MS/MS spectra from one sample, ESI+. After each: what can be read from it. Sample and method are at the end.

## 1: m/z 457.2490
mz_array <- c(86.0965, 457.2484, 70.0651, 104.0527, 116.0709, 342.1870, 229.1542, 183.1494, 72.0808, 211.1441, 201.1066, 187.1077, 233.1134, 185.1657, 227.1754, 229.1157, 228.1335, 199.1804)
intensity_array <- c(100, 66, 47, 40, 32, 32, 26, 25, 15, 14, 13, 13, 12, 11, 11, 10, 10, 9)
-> Ion C21H37N4O5S+, likely [M+H]+ of C21H36N4O5S; structure open. A better scan would help confirm this. Estimated probability 0.72. RT 5.9 min.
Annotated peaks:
- 457.2484 precursor
- 233.1134 C9H17N2O5+
- 229.1542 C11H21N2O3+
- 228.1335 C10H18N3O3+
- 227.1754 C12H23N2O2+
- 211.1441 C11H19N2O2+
- 201.1066 C9H17N2OS+
- 199.1804 C11H23N2O+
- 187.1077 C8H15N2O3+
- 185.1657 C10H21N2O+
- 183.1494 C10H19N2O+
- 116.0709 C5H10NO2+
- 104.0527 C4H10NS+
- 86.0965 C5H12N+
- 72.0808 C4H10N+
- 70.0651 C4H8N+

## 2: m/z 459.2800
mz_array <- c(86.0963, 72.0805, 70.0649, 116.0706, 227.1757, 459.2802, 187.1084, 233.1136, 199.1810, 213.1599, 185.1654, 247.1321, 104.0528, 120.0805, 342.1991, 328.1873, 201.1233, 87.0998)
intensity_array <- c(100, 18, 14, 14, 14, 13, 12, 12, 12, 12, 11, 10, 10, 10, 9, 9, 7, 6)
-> Ion formula probably C21H39N4O7+. Estimated probability 0.69. RT 6.0 min.
Annotated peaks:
- 459.2802 precursor
- 328.1873 C15H26N3O5+
- 247.1321 C15H19O3+
- 233.1136 C9H17N2O5+
- 227.1757 C12H23N2O2+
- 213.1599 C11H21N2O2+
- 201.1233 C9H17N2O3+
- 199.1810 C11H23N2O+
- 187.1084 C8H15N2O3+
- 185.1654 C10H21N2O+
- 120.0805 C8H10N+
- 116.0706 C5H10NO2+
- 86.0963 C5H12N+
- 72.0805 C4H10N+
- 70.0649 C4H8N+

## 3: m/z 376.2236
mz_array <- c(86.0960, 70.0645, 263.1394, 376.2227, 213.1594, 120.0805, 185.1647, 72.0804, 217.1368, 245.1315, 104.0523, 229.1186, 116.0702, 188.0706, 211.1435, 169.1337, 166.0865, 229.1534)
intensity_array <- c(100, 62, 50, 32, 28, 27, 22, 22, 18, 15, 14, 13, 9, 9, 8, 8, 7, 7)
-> Ion C20H30N3O4+, likely [M+H]+ of C20H29N3O4; structure open. Estimated probability 0.73. RT 6.0 min.
Annotated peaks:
- 376.2227 precursor
- 263.1394 C14H19N2O3+
- 245.1315 C19H17+
- 229.1534 C11H21N2O3+
- 229.1186 C10H17N2O4+
- 213.1594 C11H21N2O2+
- 211.1435 C11H19N2O2+
- 188.0706 C11H10NO2+
- 185.1647 C10H21N2O+
- 169.1337 C9H17N2O+
- 166.0865 C9H12NO2+
- 120.0805 C8H10N+
- 116.0702 C5H10NO2+
- 86.0960 C5H12N+
- 72.0804 C4H10N+
- 70.0645 C4H8N+

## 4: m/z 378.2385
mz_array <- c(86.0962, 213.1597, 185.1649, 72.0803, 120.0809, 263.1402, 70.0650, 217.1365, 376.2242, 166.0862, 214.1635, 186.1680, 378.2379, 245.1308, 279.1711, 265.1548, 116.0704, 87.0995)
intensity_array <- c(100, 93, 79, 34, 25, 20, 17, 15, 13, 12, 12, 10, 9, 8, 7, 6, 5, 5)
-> [M+H]+ of C20H31N3O4; a weak lead is Leu-Val-Phe, CC(C)CC(N)C(=O)NC(C(=O)NC(Cc1ccccc1)C(=O)O)C(C)C or something close to it. Class: Polypeptides. Estimated probability 0.52. RT 6.1 min.
Chance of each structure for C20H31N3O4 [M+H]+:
- Leu-Val-Phe, CC(C)CC(N)C(=O)NC(C(=O)NC(Cc1ccccc1)C(=O)O)C(C)C 0.18
- Ile-Val-Phe, CCC(C)C(N)C(=O)NC(C(=O)NC(Cc1ccccc1)C(=O)O)C(C)C 0.09
- Val-Ile-Phe, CCC(C)C(NC(=O)C(N)C(C)C)C(=O)NC(Cc1ccccc1)C(=O)O 0.03
- other 0.70
Annotated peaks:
- 378.2379 precursor
- 279.1711 C15H23N2O3+ (loss of C5H9NO)
- 265.1548 C14H21N2O3+
- 263.1402 C14H19N2O3+
- 245.1308 C19H17+
- 213.1597 C11H21N2O2+
- 185.1649 C10H21N2O+
- 166.0862 C9H12NO2+
- 120.0809 C8H10N+
- 116.0704 C5H10NO2+
- 86.0962 C5H12N+
- 72.0803 C4H10N+
- 70.0650 C4H8N+

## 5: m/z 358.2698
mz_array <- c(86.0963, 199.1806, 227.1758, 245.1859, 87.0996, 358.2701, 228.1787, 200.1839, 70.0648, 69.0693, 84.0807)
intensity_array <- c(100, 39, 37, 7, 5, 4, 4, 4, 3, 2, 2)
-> Ion C18H36N3O4+, likely [M+H]+ of C18H35N3O4; structure open. Estimated probability 0.99. RT 6.1 min.
Chance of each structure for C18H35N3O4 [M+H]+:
- Leu-leu-leu, CC(C)CC(N)C(=O)NC(CC(C)C)C(=O)NC(CC(C)C)C(=O)O 0.15
- Ile-Ile-Ile, CCC(C)C(N)C(=O)NC(C(=O)NC(C(=O)O)C(C)CC)C(C)CC 0.04
- other 0.81
Annotated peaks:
- 358.2701 precursor
- 245.1859 C12H25N2O3+
- 227.1758 C12H23N2O2+
- 199.1806 C11H23N2O+
- 86.0963 C5H12N+

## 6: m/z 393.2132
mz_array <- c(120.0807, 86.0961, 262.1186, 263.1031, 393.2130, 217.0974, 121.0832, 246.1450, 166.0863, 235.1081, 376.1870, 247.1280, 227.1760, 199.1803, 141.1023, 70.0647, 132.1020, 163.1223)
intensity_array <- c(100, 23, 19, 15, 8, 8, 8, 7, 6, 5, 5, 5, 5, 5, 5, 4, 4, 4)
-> Ion C19H29N4O5+, likely [M+H]+ of C19H28N4O5; structure open. Class: Polypeptides. Estimated probability 0.97. RT 6.1 min.
Chance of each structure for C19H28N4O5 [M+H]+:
- Phe-Asn-Ile, CCC(C)C(NC(=O)C(CC(N)=O)NC(=O)C(N)Cc1ccccc1)C(=O)O 0.12
- Phe-Asn-Leu, CC(C)CC(NC(=O)C(CC(N)=O)NC(=O)C(N)Cc1ccccc1)C(=O)O 0.04
- other 0.84
Annotated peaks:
- 393.2130 precursor
- 376.1870 C19H26N3O5+ (loss of NH3)
- 263.1031 C13H15N2O4+
- 262.1186 C13H16N3O3+
- 247.1280 C10H19N2O5+
- 246.1450 C10H20N3O4+
- 235.1081 C12H15N2O3+
- 227.1760 C12H23N2O2+
- 217.0974 C12H13N2O2+
- 199.1803 C11H23N2O+
- 166.0863 C9H12NO2+
- 163.1223 C10H15N2+
- 141.1023 C7H13N2O+
- 132.1020 C6H14NO2+
- 120.0807 C8H10N+
- 86.0961 C5H12N+
- 70.0647 C4H8N+

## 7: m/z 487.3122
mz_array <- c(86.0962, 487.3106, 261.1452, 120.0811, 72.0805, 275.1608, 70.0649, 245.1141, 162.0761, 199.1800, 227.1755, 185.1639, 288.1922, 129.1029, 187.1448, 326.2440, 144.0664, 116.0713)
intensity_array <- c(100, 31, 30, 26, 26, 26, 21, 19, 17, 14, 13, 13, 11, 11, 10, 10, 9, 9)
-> By mass alone: 144.0664 C6H10NO3+, 129.1029 C6H13N2O+, 120.0811 C8H10N+, 116.0713 C5H10NO2+, 86.0962 C5H12N+, 72.0805 C4H10N+, 70.0649 C4H8N+. Often a marker: 120.0811 (phenylalanine immonium), 86.0962 (leucine or isoleucine immonium), 70.0649 (proline immonium); isomers are possible. No confident formula. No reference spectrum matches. RT 6.1 min.

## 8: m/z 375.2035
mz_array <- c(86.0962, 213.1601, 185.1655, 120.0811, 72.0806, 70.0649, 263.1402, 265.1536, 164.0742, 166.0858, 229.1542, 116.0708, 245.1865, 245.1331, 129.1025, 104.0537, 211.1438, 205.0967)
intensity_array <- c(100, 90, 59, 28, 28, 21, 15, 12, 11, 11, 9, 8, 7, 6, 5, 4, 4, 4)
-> Ion formula probably C19H27N4O4+. This ion alone may not settle the call. Estimated probability 0.86. RT 6.2 min.
Annotated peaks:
- 265.1536 C14H21N2O3+
- 263.1402 C14H19N2O3+
- 229.1542 C11H21N2O3+
- 213.1601 C11H21N2O2+
- 211.1438 C11H19N2O2+
- 185.1655 C10H21N2O+
- 166.0858 C9H12NO2+
- 129.1025 C6H13N2O+
- 120.0811 C8H10N+
- 116.0708 C5H10NO2+
- 86.0962 C5H12N+
- 72.0806 C4H10N+
- 70.0649 C4H8N+

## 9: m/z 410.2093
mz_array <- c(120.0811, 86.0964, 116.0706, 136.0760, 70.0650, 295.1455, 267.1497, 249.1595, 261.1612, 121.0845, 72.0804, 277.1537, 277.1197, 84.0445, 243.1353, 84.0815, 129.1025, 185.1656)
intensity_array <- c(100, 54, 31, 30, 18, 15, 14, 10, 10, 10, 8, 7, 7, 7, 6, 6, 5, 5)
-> By mass alone: 120.0811 C8H10N+, 116.0706 C5H10NO2+, 86.0964 C5H12N+, 84.0815 C5H10N+, 84.0445 C4H6NO+, 72.0804 C4H10N+, 70.0650 C4H8N+. Often a marker: 120.0811 (phenylalanine immonium), 86.0964 (leucine or isoleucine immonium), 70.0650 (proline immonium); isomers are possible. Formula candidates: C23H28N3O4+ 0.12. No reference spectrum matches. RT 6.2 min.

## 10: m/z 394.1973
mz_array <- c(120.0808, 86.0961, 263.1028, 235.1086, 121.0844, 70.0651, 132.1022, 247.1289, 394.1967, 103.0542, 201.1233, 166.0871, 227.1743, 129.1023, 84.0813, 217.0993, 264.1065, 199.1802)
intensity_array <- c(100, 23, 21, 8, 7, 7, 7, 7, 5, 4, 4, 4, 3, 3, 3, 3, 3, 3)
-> [M+H]+ of C19H27N3O6; a weak lead is Leu-Asp-Phe, CC(C)CC(N)C(=O)NC(CC(=O)O)C(=O)NC(Cc1ccccc1)C(=O)O or something close to it. Estimated probability 0.53. RT 6.2 min.
Annotated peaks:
- 394.1967 precursor
- 263.1028 C13H15N2O4+
- 247.1289 C10H19N2O5+
- 235.1086 C12H15N2O3+
- 132.1022 C6H14NO2+
- 120.0808 C8H10N+
- 86.0961 C5H12N+
- 70.0651 C4H8N+

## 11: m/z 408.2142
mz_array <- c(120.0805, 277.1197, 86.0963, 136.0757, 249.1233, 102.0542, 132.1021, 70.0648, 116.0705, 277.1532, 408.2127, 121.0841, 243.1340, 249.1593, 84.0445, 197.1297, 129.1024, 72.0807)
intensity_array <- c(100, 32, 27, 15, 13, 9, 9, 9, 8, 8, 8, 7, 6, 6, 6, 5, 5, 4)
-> [M+H]+ of C20H29N3O6; a weak lead is Glu-Ile-Phe, CCC(C)C(NC(=O)C(N)CCC(=O)O)C(=O)NC(Cc1ccccc1)C(=O)O or something close to it. Class: Polypeptides. Estimated probability 0.52. RT 6.3 min.
Chance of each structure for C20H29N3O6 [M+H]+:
- Glu-Phe-Ile, CCC(C)C(NC(=O)C(Cc1ccccc1)NC(=O)C(N)CCC(=O)O)C(=O)O 0.10
- Glu-Ile-Phe, CCC(C)C(NC(=O)C(N)CCC(=O)O)C(=O)NC(Cc1ccccc1)C(=O)O 0.07
- other 0.83
Annotated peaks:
- 408.2127 precursor
- 277.1532 C15H21N2O3+
- 277.1197 C14H17N2O4+
- 249.1593 C14H21N2O2+
- 249.1233 C13H17N2O3+
- 243.1340 C11H19N2O4+
- 197.1297 C10H17N2O2+
- 136.0757 C8H10NO+
- 132.1021 C6H14NO2+
- 129.1024 C6H13N2O+
- 120.0805 C8H10N+
- 116.0705 C5H10NO2+
- 102.0542 C4H8NO2+
- 86.0963 C5H12N+
- 84.0445 C4H6NO+
- 72.0807 C4H10N+
- 70.0648 C4H8N+

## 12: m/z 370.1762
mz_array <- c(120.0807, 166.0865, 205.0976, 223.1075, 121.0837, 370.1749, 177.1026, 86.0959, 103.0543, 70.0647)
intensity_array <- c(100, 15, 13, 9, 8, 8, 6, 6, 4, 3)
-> Likely Phe-Gly-Phe, NC(Cc1ccccc1)C(=O)NCC(=O)NC(Cc1ccccc1)C(=O)O or a close isomer (C20H23N3O4, [M+H]+). Estimated probability 0.77. RT 6.4 min.
Chance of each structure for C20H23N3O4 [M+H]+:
- Phe-Gly-Phe, NC(Cc1ccccc1)C(=O)NCC(=O)NC(Cc1ccccc1)C(=O)O 0.77
- other 0.23
Annotated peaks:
- 370.1749 precursor
- 223.1075 C11H15N2O3+
- 205.0976 C11H13N2O2+
- 177.1026 C10H13N2O+
- 166.0865 C9H12NO2+
- 120.0807 C8H10N+
- 103.0543 C8H7+
- 86.0959 C5H12N+

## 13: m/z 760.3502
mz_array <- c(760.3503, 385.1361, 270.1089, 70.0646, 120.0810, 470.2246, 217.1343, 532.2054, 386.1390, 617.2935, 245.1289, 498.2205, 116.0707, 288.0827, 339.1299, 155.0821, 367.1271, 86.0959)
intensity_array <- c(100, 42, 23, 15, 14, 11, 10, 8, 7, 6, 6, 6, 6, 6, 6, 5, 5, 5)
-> By mass alone: 120.0810 C8H10N+, 116.0707 C5H10NO2+, 86.0959 C5H12N+, 70.0646 C4H8N+. Often a marker: 120.0810 (phenylalanine immonium), 70.0646 (proline immonium); isomers are possible. No confident formula. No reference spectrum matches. RT 6.4 min.

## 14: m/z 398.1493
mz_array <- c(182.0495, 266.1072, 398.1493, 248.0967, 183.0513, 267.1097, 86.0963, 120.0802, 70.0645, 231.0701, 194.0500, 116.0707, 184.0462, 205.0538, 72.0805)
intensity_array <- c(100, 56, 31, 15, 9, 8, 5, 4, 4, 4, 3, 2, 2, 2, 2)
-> [M+H]+ of C16H23N5O5S; best candidate, uncertain: 2-Methylthioribosyl-trans-zeatin, CSc1nc(NCC=C(C)CO)c2ncn(C3OC(CO)C(O)C3O)c2n1. Estimated probability 0.68. RT 6.4 min.
Chance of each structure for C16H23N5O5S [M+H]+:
- 2-Methylthioribosyl-trans-zeatin, CSc1nc(NCC=C(C)CO)c2ncn(C3OC(CO)C(O)C3O)c2n1 0.68
- other 0.32
Annotated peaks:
- 398.1493 precursor
- 266.1072 C11H16N5OS+
- 120.0802 C8H10N+
- 86.0963 C5H12N+

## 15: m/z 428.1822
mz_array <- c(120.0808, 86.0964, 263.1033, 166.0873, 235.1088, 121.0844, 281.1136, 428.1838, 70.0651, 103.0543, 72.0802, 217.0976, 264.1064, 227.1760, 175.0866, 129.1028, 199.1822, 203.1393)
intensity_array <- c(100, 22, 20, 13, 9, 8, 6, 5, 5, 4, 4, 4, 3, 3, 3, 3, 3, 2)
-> [M+H]+ of C22H25N3O6; a weak lead is Phe-Asp-Phe, NC(Cc1ccccc1)C(=O)NC(CC(=O)O)C(=O)NC(Cc1ccccc1)C(=O)O or something close to it. Estimated probability 0.66. RT 6.4 min.
Chance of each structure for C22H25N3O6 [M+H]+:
- Phe-Asp-Phe, NC(Cc1ccccc1)C(=O)NC(CC(=O)O)C(=O)NC(Cc1ccccc1)C(=O)O 0.66
- other 0.34
Annotated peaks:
- 428.1838 precursor
- 281.1136 C13H17N2O5+
- 263.1033 C13H15N2O4+
- 235.1088 C12H15N2O3+
- 166.0873 C9H12NO2+
- 120.0808 C8H10N+
- 103.0543 C8H7+
- 86.0964 C5H12N+
- 70.0651 C4H8N+

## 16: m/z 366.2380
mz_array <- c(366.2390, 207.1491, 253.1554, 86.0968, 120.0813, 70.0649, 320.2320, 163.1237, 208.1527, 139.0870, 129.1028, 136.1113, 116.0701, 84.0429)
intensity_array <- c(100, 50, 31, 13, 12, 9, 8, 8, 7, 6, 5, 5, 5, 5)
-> Ion C19H32N3O4+, likely [M+H]+ of C19H31N3O4; structure open. Estimated probability 0.71. RT 6.5 min.
Annotated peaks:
- 366.2390 precursor
- 320.2320 C18H30N3O2+ (loss of CH2O2)
- 253.1554 C13H21N2O3+
- 207.1491 C12H19N2O+
- 163.1237 C10H15N2+
- 139.0870 C7H11N2O+
- 136.1113 C9H14N+
- 129.1028 C6H13N2O+
- 120.0813 C8H10N+
- 116.0701 C5H10NO2+
- 86.0968 C5H12N+
- 70.0649 C4H8N+

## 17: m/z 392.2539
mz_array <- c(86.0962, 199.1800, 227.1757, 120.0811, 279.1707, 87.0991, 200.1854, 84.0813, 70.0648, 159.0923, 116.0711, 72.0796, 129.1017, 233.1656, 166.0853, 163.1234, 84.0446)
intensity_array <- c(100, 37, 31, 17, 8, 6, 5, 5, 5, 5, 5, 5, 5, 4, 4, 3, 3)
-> [M+H]+ of C21H33N3O4; a weak lead is Leu-Ile-Phe, CCC(C)C(NC(=O)C(N)CC(C)C)C(=O)NC(Cc1ccccc1)C(=O)O or something close to it. Class: Polypeptides. Estimated probability 0.52. RT 6.5 min.
Chance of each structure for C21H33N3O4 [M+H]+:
- Leu-Leu-Phe, CC(C)CC(N)C(=O)NC(CC(C)C)C(=O)NC(Cc1ccccc1)C(=O)O 0.14
- Ile-Leu-Phe, CCC(C)C(N)C(=O)NC(CC(C)C)C(=O)NC(Cc1ccccc1)C(=O)O 0.05
- Ile-Ile-Phe, CCC(C)C(N)C(=O)NC(C(=O)NC(Cc1ccccc1)C(=O)O)C(C)CC 0.04
- Leu-Ile-Phe, CCC(C)C(NC(=O)C(N)CC(C)C)C(=O)NC(Cc1ccccc1)C(=O)O 0.03
- other 0.74
Annotated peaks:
- 279.1707 C15H23N2O3+
- 227.1757 C12H23N2O2+
- 199.1800 C11H23N2O+
- 159.0923 C10H11N2+
- 129.1017 C6H13N2O+
- 120.0811 C8H10N+
- 116.0711 C5H10NO2+
- 86.0962 C5H12N+
- 84.0813 C5H10N+
- 70.0648 C4H8N+

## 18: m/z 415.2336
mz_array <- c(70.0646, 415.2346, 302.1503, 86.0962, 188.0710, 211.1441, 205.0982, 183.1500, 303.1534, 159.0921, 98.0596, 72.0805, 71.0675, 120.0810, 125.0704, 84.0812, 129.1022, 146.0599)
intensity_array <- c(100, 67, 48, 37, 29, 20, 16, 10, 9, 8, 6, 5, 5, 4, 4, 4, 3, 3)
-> [M+H]+ of C22H30N4O4; a weak lead is CCC(C)C(N)C(=O)N1CCCC1C(=O)NC(Cc1c[nH]c2ccccc12)C(=O)O or something close to it. Class: Carboxylic acids and derivatives. Estimated probability 0.52. RT 6.6 min.
Chance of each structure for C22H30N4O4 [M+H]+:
- CC(C)CC(N)C(=O)N1CCCC1C(=O)NC(Cc1c[nH]c2ccccc12)C(=O)O 0.17
- CCC(C)C(N)C(=O)N1CCCC1C(=O)NC(Cc1c[nH]c2ccccc12)C(=O)O 0.06
- other 0.77
Annotated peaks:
- 415.2346 precursor
- 302.1503 C16H20N3O3+
- 211.1441 C11H19N2O2+
- 205.0982 C11H13N2O2+
- 188.0710 C11H10NO2+
- 183.1500 C10H19N2O+
- 159.0921 C10H11N2+
- 120.0810 C8H10N+
- 98.0596 C5H8NO+
- 86.0962 C5H12N+
- 72.0805 C4H10N+
- 70.0646 C4H8N+

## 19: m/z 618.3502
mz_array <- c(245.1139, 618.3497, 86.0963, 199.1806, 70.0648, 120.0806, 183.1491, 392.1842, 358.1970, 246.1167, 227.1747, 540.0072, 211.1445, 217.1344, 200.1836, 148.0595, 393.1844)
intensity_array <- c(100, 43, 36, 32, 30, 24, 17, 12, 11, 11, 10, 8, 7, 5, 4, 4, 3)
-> Ion C31H48N5O8+, likely [M+H]+ of C31H47N5O8; structure open. Class: Polypeptides. A better scan would help confirm this. Estimated probability 0.90. RT 6.7 min.
Annotated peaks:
- 618.3497 precursor
- 392.1842 C19H26N3O6+
- 358.1970 C16H28N3O6+
- 245.1139 C10H17N2O5+
- 227.1747 C12H23N2O2+
- 217.1344 C13H17N2O+
- 211.1445 C11H19N2O2+
- 199.1806 C11H23N2O+
- 183.1491 C10H19N2O+
- 120.0806 C8H10N+
- 86.0963 C5H12N+
- 70.0648 C4H8N+

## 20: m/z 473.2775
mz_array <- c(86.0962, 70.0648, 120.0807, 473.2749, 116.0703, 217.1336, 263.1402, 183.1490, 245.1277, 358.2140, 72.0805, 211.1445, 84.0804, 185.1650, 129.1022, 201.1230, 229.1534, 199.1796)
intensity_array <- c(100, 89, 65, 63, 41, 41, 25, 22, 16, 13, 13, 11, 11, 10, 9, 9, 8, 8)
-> By mass alone: 120.0807 C8H10N+, 116.0703 C5H10NO2+, 86.0962 C5H12N+, 84.0804 C5H10N+, 72.0805 C4H10N+, 70.0648 C4H8N+. Often a marker: 120.0807 (phenylalanine immonium), 86.0962 (leucine or isoleucine immonium), 70.0648 (proline immonium); isomers are possible. No confident formula. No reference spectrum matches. RT 6.7 min.

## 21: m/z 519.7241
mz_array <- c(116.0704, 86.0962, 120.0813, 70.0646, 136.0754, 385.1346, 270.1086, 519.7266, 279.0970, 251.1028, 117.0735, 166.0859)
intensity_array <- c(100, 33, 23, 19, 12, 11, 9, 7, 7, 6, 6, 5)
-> By mass alone: 120.0813 C8H10N+, 116.0704 C5H10NO2+, 86.0962 C5H12N+, 70.0646 C4H8N+. Often a marker: 120.0813 (phenylalanine immonium), 86.0962 (leucine or isoleucine immonium), 70.0646 (proline immonium); isomers are possible. No confident formula. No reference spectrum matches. RT 7.0 min.

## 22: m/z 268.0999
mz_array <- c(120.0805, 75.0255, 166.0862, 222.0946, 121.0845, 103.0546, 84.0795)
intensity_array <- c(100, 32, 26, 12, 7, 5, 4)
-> Ion C13H18NO3S+, likely [M+H]+ of C13H17NO3S; structure open. Estimated probability 0.96. RT 7.1 min.
Chance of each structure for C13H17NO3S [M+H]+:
- CC(CS)C(=O)NC(Cc1ccccc1)C(=O)O 0.21
- other 0.79
Annotated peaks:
- 222.0946 C12H16NOS+ (loss of CH2O2)
- 166.0862 C9H12NO2+
- 120.0805 C8H10N+
- 103.0546 C8H7+
- 75.0255 C3H7S+

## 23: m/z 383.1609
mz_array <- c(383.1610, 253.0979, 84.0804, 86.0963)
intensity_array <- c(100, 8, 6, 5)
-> Ion C16H28N2NaO5S+, likely [M+Na]+ of C16H28N2O5S; structure open. Class: Fatty Acyls. This ion alone may not settle the call. Estimated probability 0.89. RT 7.1 min.
Annotated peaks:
- 383.1610 precursor
- 253.0979 C10H18N2NaO2S+
- 86.0963 C5H12N+
- 84.0804 C5H10N+

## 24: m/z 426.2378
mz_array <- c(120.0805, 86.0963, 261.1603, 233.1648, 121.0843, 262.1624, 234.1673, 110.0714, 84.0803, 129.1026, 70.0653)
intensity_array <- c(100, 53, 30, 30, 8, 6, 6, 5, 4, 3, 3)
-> [M+H]+ of C24H31N3O4; a weak lead is Leu-Phe-Phe, CC(C)CC(N)C(=O)NC(Cc1ccccc1)C(=O)NC(Cc1ccccc1)C(=O)O or something close to it. Estimated probability 0.53. RT 7.4 min.
Chance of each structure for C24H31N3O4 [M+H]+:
- Phe-Leu-Phe, CC(C)CC(NC(=O)C(N)Cc1ccccc1)C(=O)NC(Cc1ccccc1)C(=O)O 0.25
- Leu-Phe-Phe, CC(C)CC(N)C(=O)NC(Cc1ccccc1)C(=O)NC(Cc1ccccc1)C(=O)O 0.14
- Phe-Phe-Leu, CC(C)CC(NC(=O)C(Cc1ccccc1)NC(=O)C(N)Cc1ccccc1)C(=O)O 0.04
- Phe-Ile-Phe, CCC(C)C(NC(=O)C(N)Cc1ccccc1)C(=O)NC(Cc1ccccc1)C(=O)O 0.03
- other 0.54
Annotated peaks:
- 261.1603 C15H21N2O2+
- 233.1648 C14H21N2O+
- 120.0805 C8H10N+
- 110.0714 C5H8N3+
- 86.0963 C5H12N+
- 84.0803 C5H10N+

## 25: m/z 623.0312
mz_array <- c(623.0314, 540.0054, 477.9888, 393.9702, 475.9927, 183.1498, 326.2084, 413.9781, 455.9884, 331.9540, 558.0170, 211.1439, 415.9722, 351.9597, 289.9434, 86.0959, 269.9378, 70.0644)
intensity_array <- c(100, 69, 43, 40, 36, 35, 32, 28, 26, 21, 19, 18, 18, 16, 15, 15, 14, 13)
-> By mass alone: 86.0959 C5H12N+, 70.0644 C4H8N+. Often a marker: 86.0959 (leucine or isoleucine immonium), 70.0644 (proline immonium); isomers are possible. No confident formula. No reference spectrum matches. RT 8.0 min.

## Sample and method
Species: Vibrio coralliilyticus
Instrument: impact II
Study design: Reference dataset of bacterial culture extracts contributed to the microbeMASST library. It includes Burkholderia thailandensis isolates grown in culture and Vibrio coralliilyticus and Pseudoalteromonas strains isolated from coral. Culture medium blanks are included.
Sample metadata: material: bacterial culture from coral isolate; extract: fresh (wet) material
